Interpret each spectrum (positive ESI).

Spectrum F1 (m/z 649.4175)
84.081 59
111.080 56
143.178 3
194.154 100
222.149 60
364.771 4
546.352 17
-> Unassigned. Observed at 4.4 min.

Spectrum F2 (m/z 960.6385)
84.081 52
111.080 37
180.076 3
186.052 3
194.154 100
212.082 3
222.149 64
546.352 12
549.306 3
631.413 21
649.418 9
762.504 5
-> No confident match or formula. Observed at 5.5 min.

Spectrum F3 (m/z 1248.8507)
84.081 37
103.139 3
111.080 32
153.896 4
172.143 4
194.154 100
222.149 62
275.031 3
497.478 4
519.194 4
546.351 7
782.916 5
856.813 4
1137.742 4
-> Ion C63H114N11O14+, likely [M+H]+ of C63H113N11O14; structure open. Likely class: Peptidomimetics. Observed at 5.5 min.
Fragment ions: 84.081 C5H10N+; 111.080 C7H11O+; 194.154 C12H20NO+; 222.149 C13H20NO2+
Chance of each structure for C63H113N11O14 [M+H]+: CCC(=O)CC(O)CC(C)CC(NC(=O)C1CC(C)CN1C(=O)C=CC(C)CC)C(=O)NC(C(=O)NC(C)(C)C(=O)NC(CC(C)C)C(=O)NC(CC(C)C)C(=O)NC(C)(C)C(=O)NC(C)(C)C(=O)NCCC(=O)NC(C)CN(C)CCO)C(O)C(C)C (in silico) (0.14); CCC(=O)CC(O)CC(C)CC(NC(=O)C1CC(C)CN1C(=O)C=CC(C)CC)C(=O)NC(C(=O)NC(C)(C)C(=O)NC(CC(C)C)C(=O)NC(CC(C)C)C(=O)NC(C)(C)C(=O)NC(C)(C)C(=O)NCCC(=O)NC(C)C[N+](C)([O-])CC)C(O)C(C)C (in silico) (0.04); none of these (0.82)

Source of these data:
MS platform: Q Exactive
Run type: standard
Method: Q Exactive, Scherzo column
Material: leucinostatin A and B authentic standard
Dataset: Fungal symbiont annotation validation
Keywords: Fungal symbiont
Repository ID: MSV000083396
